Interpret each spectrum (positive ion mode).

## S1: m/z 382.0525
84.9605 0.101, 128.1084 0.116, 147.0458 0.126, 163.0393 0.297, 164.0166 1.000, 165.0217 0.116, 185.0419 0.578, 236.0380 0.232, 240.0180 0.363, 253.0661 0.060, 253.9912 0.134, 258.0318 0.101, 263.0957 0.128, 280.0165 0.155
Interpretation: Not annotated. Elutes at 103 s.

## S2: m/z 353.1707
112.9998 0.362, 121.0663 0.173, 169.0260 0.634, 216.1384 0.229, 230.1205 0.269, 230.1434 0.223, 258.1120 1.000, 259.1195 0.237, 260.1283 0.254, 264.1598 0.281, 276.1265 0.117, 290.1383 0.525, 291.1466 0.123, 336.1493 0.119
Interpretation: Ion formula probably C17H25N2O6+. Elutes at 176 s.
Annotated peaks: 216.1384 = C14H18NO+ (C3H7NO5 lost); 258.1120 = C15H16NO3+ (C2H9NO3 lost); 259.1195 = C15H17NO3+•; 260.1283 = C15H18NO3+ (C2H7NO3 lost); 264.1598 = C15H22NO3+ (C2H3NO3 lost); 290.1383 = C16H20NO4+ (CH5NO2 lost); 291.1466 = C16H21NO4+•

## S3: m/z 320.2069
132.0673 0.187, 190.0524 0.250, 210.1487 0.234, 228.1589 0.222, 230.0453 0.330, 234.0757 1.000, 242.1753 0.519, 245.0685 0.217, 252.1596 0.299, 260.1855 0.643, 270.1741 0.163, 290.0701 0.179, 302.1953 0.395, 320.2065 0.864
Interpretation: Losses from the precursor: H2O to 302.1953, C2H4O2 to 260.1855. Elutes at 148 s.

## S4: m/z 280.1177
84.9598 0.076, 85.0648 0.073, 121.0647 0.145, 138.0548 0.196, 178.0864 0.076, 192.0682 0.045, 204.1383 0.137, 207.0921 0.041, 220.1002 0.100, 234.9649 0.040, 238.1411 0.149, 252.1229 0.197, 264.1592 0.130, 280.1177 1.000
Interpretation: Losses from the precursor: CO to 252.1229. Elutes at 150 s.

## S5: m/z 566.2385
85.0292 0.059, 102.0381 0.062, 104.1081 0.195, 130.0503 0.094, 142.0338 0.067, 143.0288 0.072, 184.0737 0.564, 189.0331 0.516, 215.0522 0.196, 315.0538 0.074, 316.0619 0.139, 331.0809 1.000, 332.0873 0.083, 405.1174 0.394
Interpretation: By mass alone: 130.0503 C5H8NO3+, 85.0292 C4H5O2+. Elutes at 180 s.

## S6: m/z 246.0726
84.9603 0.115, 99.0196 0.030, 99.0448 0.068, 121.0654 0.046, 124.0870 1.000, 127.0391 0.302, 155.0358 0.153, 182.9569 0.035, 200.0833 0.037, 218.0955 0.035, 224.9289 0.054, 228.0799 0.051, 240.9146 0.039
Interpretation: By mass alone: 99.0448 C5H7O2+. Candidate ion formulas, none certain: C8H12N3O6+ (53% of fragment height). Elutes at 84 s.

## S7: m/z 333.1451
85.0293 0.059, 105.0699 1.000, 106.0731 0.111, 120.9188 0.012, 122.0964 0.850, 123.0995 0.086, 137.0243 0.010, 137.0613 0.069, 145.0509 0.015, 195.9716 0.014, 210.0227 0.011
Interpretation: By mass alone: 122.0964 C8H12N+, 105.0699 C8H9+, 85.0293 C4H5O2+. Elutes at 43 s.

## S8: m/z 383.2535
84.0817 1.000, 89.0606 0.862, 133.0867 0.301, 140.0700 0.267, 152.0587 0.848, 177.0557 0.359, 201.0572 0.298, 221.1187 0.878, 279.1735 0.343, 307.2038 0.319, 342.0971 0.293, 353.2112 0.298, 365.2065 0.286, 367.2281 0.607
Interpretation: By mass alone: 133.0867 C6H13O3+, 89.0606 C4H9O2+, 84.0817 C5H10N+. Commonly read as 133.0867 (polyethylene glycol unit), 89.0606 (polyethylene glycol unit), 84.0817 (lysine or pipecolate immonium), though other structures fit. Candidate ion formulas, none certain: C20H35N2O5+ (48% of fragment height). Elutes at 163 s.

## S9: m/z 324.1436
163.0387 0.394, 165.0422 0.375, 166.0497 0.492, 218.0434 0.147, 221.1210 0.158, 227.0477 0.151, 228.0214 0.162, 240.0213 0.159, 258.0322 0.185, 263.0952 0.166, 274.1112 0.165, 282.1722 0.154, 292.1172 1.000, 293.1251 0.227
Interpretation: Ion C15H19N5NaO2+, likely [M+Na]+ of C15H19N5O2; structure open. Another ion of the same compound would help confirm this. Elutes at 152 s.
Annotated peaks: 165.0422 = C9H6N2Na+ (C6H13N3O2 lost); 166.0497 = C9H7N2Na+•; 292.1172 = C14H15N5NaO+ (CH4O lost); 293.1251 = C14H16N5NaO+•

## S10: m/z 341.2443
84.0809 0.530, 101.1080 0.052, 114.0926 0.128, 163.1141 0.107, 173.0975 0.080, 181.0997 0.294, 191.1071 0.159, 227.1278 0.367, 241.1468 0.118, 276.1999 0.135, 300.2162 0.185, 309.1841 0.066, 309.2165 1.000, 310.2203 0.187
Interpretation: Ion formula probably C18H33N2O4+. This spectrum alone may not be enough to confirm it. Elutes at 168 s.
Annotated peaks: 84.0809 = C5H10N+; 101.1080 = C5H13N2+; 227.1278 = C12H19O4+ (C6H14N2 lost); 241.1468 = C16H19NO+•; 300.2162 = C16H30NO4+ (C2H3N lost); 309.2165 = C17H29N2O3+ (CH4O lost)

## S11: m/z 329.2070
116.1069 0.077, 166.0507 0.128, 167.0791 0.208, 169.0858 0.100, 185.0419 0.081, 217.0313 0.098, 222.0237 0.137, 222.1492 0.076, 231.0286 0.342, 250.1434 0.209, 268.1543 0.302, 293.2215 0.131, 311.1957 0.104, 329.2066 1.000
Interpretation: Losses from the precursor: H2O to 311.1957. Elutes at 127 s.

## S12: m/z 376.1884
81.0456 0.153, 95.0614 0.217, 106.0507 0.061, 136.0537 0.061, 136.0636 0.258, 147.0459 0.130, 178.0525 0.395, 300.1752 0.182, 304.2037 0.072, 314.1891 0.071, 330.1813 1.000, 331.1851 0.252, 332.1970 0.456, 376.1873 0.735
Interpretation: Losses from the precursor: CO2 to 332.1970. By mass alone: 106.0507 C3H8NO3+, 81.0456 C4H5N2+. Elutes at 179 s.

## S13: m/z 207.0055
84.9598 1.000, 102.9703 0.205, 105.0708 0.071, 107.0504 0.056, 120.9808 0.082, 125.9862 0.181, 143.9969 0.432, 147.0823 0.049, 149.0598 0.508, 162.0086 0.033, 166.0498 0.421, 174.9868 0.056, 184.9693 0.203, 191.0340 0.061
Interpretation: Ion formula probably C8H8KO4+. Another ion of the same compound would help confirm this. Some main peaks are unassigned, so the spectrum may be mixed. Elutes at 84 s.

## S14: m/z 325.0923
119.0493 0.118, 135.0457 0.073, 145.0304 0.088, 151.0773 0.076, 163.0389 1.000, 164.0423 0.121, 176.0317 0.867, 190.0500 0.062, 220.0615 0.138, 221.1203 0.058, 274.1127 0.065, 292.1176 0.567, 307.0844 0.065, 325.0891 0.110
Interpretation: Ion C15H17O8+, likely [M+H]+ of C15H16O8; structure open. Elutes at 146 s.
Annotated peaks: 119.0493 = C8H7O+; 163.0389 = C9H7O3+ (C6H10O5 lost); 325.0891 = precursor

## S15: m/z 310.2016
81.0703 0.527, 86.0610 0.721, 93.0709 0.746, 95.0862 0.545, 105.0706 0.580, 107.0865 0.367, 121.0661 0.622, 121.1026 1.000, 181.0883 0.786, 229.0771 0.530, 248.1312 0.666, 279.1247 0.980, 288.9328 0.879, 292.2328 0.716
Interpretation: By mass alone: 107.0865 C8H11+, 105.0706 C8H9+, 95.0862 C7H11+, 93.0709 C7H9+, 86.0610 C4H8NO+, 81.0703 C6H9+. Elutes at 177 s.

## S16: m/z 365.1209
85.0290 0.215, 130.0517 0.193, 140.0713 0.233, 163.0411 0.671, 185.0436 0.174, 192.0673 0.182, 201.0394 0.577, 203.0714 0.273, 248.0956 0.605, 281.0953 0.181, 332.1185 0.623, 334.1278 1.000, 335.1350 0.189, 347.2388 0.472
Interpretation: By mass alone: 140.0713 C7H10NO2+, 85.0290 C4H5O2+. Elutes at 135 s.

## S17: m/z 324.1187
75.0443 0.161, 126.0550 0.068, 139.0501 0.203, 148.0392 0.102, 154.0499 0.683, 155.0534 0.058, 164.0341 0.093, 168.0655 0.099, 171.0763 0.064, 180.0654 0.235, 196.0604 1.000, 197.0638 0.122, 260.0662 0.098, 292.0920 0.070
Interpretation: Ion formula probably C14H18N3O6+. Elutes at 104 s.
Annotated peaks: 75.0443 = C3H7O2+; 126.0550 = C6H8NO2+ (C8H10N2O4 lost); 139.0501 = C6H7N2O2+ (C8H11NO4 lost); 148.0392 = C8H6NO2+ (C6H12N2O4 lost); 154.0499 = C7H8NO3+ (C7H10N2O3 lost); 164.0341 = C8H6NO3+ (C6H12N2O3 lost); 168.0655 = C8H10NO3+ (C6H8N2O3 lost); 171.0763 = C7H11N2O3+ (C7H7NO3 lost); 180.0654 = C9H10NO3+ (C5H8N2O3 lost); 196.0604 = C9H10NO4+ (C5H8N2O2 lost); 260.0662 = C12H10N3O4+ (C2H8O2 lost); 292.0920 = C13H14N3O5+ (CH4O lost)

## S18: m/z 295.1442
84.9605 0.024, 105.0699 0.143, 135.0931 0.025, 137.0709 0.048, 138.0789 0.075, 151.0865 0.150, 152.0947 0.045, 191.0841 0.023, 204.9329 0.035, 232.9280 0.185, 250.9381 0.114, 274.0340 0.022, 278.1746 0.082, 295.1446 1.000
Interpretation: By mass alone: 105.0699 C8H9+. Elutes at 158 s.

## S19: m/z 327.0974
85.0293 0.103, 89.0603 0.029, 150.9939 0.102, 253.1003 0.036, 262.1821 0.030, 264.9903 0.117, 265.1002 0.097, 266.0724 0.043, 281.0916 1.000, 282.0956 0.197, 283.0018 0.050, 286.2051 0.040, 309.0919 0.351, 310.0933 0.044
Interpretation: Ion formula probably C17H15N2O5+. Elutes at 136 s.
Annotated peaks: 85.0293 = C4H5O2+; 281.0916 = C16H13N2O3+ (CH2O2 lost)
Candidates for C17H14N2O5 [M+H]+, with the chance of each: 0.14 O=C(O)C(Cc1ccc(O)cc1)n1c(=O)[nH]c2ccccc2c1=O; 0.86 not listed

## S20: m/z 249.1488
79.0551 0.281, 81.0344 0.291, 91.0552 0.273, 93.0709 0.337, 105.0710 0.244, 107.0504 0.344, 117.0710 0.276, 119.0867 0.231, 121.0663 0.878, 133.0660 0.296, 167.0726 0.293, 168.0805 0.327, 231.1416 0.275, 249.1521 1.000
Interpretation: By mass alone: 93.0709 C7H9+, 91.0552 C7H7+, 81.0344 C5H5O+, 79.0551 C6H7+. Commonly read as 91.0552 (benzyl or tropylium), though other structures fit. Elutes at 174 s.

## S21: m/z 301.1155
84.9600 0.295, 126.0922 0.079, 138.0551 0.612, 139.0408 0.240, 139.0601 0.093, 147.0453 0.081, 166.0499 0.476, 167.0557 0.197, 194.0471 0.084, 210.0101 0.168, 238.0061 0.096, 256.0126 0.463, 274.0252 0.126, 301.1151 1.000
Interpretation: By mass alone: 126.0922 C7H12NO+. Elutes at 111 s.

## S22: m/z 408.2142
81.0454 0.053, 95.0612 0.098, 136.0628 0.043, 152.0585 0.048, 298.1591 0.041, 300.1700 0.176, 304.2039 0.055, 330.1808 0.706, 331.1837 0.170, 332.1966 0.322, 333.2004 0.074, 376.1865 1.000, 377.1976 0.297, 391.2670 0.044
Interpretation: Losses from the precursor: CH4O to 376.1865. By mass alone: 95.0612 C5H7N2+, 81.0454 C4H5N2+. Candidate ion formulas, none certain: C21H34N3OS2+ (76% of fragment height). Elutes at 180 s.

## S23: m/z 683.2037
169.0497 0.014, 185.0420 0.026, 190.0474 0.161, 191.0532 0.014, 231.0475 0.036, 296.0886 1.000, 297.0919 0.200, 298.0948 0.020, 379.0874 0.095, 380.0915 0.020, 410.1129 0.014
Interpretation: Candidate ion formulas, none certain: C38H32N2NaO9+ (100% of fragment height). Elutes at 143 s.

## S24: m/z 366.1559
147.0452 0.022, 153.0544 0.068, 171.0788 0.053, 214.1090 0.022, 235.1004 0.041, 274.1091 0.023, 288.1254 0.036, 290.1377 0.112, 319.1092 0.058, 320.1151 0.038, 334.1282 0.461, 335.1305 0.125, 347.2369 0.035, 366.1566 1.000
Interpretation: Losses from the precursor: CH4O to 334.1282. Elutes at 133 s.

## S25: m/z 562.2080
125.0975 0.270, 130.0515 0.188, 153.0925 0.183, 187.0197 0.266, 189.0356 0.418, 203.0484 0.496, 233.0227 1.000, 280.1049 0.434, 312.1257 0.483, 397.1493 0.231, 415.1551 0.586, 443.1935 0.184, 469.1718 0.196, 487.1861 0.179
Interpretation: No confident match or formula. Elutes at 183 s.

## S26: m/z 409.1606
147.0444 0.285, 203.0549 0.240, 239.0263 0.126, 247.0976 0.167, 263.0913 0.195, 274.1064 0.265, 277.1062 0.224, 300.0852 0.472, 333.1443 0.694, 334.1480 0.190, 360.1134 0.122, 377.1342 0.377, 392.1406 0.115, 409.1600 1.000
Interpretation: Losses from the precursor: CH4O to 377.1342. Candidate ion formulas, none certain: C19H25N2O8+ (81% of fragment height). Elutes at 114 s.

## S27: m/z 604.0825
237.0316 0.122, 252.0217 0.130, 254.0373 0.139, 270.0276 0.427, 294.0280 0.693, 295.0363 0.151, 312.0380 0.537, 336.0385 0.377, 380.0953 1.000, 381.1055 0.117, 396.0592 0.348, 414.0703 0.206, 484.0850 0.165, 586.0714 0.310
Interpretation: Losses from the precursor: H2O to 586.0714. Candidate ion formulas, none certain: C24H24NNaO14P+ (100% of fragment height). Elutes at 117 s.

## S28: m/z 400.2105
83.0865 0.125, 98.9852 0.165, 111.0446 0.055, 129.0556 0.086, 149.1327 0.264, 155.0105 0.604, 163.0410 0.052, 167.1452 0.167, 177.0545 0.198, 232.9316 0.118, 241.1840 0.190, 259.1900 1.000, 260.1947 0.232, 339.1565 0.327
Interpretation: Losses from the precursor: C2H8NO4P to 259.1900. By mass alone: 149.1327 C11H17+, 129.0556 C6H9O3+, 111.0446 C6H7O2+, 83.0865 C6H11+. Elutes at 170 s.

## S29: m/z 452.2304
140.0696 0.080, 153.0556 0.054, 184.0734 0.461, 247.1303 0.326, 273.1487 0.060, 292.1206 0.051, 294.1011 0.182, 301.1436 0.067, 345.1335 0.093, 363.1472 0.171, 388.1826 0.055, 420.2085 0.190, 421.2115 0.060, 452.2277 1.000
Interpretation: No confident match or formula. Elutes at 159 s.

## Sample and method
Sample origin: Zea mays with Bacillus subtilis
Instrument: Q-Exactive
Study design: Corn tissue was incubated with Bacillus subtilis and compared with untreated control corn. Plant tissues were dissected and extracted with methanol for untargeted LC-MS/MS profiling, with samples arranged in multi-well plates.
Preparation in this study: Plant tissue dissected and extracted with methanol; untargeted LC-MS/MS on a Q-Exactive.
Treatment: Bacillus subtilis inoculation
Extract: methanol
Material: corn plant tissue
Title: Corn-Bacillus Interaction V
Repository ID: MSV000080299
